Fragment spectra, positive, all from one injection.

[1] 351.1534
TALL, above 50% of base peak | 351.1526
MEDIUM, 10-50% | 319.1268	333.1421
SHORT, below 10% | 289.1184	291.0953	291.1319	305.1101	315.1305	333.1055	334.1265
Tentative composition C17H23N2O6+. (p = 0.75). tR 2.5 min.
Peak assignments: 351.1526: C17H23N2O6+ precursor; 334.1265: C17H20NO6+ (loss of NH3); 333.1421: C17H21N2O5+ (loss of H2O); 319.1268: C16H19N2O5+ (loss of CH4O); 291.1319: C15H19N2O4+ (loss of C2H4O2); 291.0953: C14H15N2O5+ (loss of C3H8O)

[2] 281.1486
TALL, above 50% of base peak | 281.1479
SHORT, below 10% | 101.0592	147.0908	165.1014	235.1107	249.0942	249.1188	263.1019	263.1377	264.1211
Tentative composition C14H21N2O4+. (p = 0.78). tR 2.5 min.
Peak assignments: 281.1479: C14H21N2O4+ precursor; 264.1211: C14H18NO4+ (loss of NH3); 263.1377: C14H19N2O3+ (loss of H2O); 165.1014: C9H13N2O+ (loss of C5H8O3); 147.0908: C9H11N2+ (loss of C5H10O4); 101.0592: C5H9O2+ (loss of C9H12N2O2)

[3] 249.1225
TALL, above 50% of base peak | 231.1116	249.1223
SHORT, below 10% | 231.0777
C13H17N2O3+; most likely C13H16N2O3 as [M+H]+. No structure assigned. (p = 0.72). tR 2.5 min.
Peak assignments: 249.1223: C13H17N2O3+ precursor; 231.1116: C13H15N2O2+ (loss of H2O)
Candidates for C13H16N2O3 [M+H]+, with the chance of each: CC1=C(N2CC2)C(=O)C(CCO)=C(N2CC2)C1=O, p=7%; Cc1c(CO)c2c(n1C)C(=O)C=C(N(C)C)C2=O, p=7%; not listed, p=86%

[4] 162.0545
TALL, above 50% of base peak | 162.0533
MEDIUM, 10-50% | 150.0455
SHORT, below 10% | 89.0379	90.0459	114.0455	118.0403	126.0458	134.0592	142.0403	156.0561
Composition C9H8NO2+; not identified further. tR 2.5 min.

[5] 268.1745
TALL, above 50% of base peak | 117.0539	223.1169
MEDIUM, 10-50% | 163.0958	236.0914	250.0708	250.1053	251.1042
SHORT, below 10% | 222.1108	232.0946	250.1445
C11H26NO6+; most likely C11H22O6 as [M+NH4]+. No structure assigned. This scan alone may not settle the call. (p = 0.76). tR 2.5 min.
Peak assignments: 223.1169: C9H19O6+ (loss of C2H7N); 163.0958: C7H15O4+ (loss of C4H11NO2); 117.0539: C5H9O3+ (loss of C6H17NO3)

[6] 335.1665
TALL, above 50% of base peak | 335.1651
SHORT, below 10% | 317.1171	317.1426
Composition C13H28NaO8+; not identified further. This ion alone may not settle the call. tR 2.5 min.

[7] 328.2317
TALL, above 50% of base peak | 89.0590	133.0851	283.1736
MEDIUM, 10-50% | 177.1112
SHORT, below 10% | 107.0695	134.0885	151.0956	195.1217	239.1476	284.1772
Tentatively CCOCCOCCOCCOCCOCCOCCO (C14H30O7, [M+NH4]+). (p = 0.63). tR 2.6 min.
Peak assignments: 283.1736: C12H27O7+ (loss of C2H7N); 239.1476: C10H23O6+ (loss of C4H11NO); 195.1217: C8H19O5+ (loss of C6H15NO2); 177.1112: C8H17O4+ (loss of C6H17NO3); 133.0851: C6H13O3+ (loss of C8H21NO4); 107.0695: C4H11O3+; 89.0590: C4H9O2+
Candidates for C14H30O7 [M+NH4]+, with the chance of each: CCOCCOCCOCCOCCOCCOCCO, p=63%; not listed, p=37%

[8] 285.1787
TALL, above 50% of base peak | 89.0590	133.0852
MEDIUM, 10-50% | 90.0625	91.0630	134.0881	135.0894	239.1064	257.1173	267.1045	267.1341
By mass alone: 133.0852 C6H13O3+, 89.0590 C4H9O2+. Commonly read as 133.0852 (polyethylene glycol unit), 89.0590 (polyethylene glycol unit), though other structures fit. tR 2.6 min.

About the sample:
Source given for the study: environmental samples
MS platform: LTQ Orbitrap Elite
Material: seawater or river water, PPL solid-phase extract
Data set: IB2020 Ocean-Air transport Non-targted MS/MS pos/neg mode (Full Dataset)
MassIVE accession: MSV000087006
